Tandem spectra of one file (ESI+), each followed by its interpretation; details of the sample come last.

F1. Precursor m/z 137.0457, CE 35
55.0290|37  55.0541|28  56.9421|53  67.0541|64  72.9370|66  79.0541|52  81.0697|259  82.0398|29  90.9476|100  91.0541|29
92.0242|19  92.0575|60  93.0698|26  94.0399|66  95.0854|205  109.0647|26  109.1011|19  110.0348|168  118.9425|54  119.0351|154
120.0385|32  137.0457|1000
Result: Precursor loses H2O to 119.0351, HCN to 110.0348. Fragment formulas: 119.0351 C5H3N4+, 110.0348 C4H4N3O+, 94.0399 C4H4N3+, 55.0290 C2H3N2+. [M+H]+ of C5H4N4O, probably Hypoxanthine, Oc1ncnc2nc[nH]c12. The spectrum may be mixed. Eluted at 103 s.

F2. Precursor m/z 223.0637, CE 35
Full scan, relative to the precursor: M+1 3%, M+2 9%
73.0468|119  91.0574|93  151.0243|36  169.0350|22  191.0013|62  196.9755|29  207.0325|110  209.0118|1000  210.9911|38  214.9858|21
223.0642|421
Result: Likely metal adduct ion. Eluted at 105 s.

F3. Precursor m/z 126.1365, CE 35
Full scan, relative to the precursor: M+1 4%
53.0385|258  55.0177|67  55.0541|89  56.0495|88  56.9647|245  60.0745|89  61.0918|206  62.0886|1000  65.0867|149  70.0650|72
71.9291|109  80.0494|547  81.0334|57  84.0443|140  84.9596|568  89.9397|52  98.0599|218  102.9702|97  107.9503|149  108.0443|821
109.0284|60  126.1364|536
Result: Formula: undetermined. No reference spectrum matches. Eluted at 103 s.

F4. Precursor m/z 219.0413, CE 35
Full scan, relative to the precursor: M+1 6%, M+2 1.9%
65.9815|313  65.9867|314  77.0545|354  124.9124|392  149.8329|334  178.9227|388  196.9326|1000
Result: Likely inorganic or metal-containing ion. Eluted at 103 s.

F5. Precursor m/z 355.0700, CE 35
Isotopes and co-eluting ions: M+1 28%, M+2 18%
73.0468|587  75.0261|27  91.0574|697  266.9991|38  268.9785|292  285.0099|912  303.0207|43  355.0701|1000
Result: Likely siloxane background ion. Eluted at 104 s.

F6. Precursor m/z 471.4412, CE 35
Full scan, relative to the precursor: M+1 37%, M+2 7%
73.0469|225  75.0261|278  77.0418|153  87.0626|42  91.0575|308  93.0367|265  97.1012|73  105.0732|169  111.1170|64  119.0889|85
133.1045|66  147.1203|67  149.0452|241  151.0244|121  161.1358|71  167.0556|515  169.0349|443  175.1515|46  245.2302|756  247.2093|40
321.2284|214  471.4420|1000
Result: Fragments with one fitting formula: 111.1170 C8H15+, 97.1012 C7H13+. Formula: undetermined. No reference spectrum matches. Eluted at 104 s.

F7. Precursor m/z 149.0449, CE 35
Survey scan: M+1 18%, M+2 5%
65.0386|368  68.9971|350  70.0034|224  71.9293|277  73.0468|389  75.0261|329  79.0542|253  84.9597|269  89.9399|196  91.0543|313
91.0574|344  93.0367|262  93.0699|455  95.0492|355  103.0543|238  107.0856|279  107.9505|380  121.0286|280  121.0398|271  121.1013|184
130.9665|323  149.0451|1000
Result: The ion at 75.0261 would be the monomer if this is a proton-bound dimer. Fragments with one fitting formula: 95.0492 C6H7O+, 79.0542 C6H7+. Formula: undetermined. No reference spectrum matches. Eluted at 104 s.

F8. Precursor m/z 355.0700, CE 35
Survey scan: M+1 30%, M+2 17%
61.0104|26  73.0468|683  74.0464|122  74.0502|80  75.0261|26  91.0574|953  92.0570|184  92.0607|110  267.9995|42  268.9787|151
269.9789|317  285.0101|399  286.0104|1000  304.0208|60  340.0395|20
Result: Likely siloxane background ion. This scan alone may not settle the call. Eluted at 105 s.

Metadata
Organism: Homo sapiens
Acquired on: Thermo Orbitrap Fusion Lumos Tribrid
Clinical group: leukemia
Method: reversed-phase positive mode
Material: pre-infusion CD19 CAR-T cells
This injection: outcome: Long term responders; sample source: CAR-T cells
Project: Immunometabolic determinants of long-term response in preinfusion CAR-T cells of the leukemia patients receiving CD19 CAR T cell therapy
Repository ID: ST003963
